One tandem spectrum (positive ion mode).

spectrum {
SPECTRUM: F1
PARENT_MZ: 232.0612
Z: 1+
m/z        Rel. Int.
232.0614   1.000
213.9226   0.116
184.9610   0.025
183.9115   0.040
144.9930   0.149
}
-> The ion is C7H15NNaO4S+. A better scan would help confirm this. tR 4.2 min.

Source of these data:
Acquired on: Q Exactive
Sample metadata: run type: blank
Project: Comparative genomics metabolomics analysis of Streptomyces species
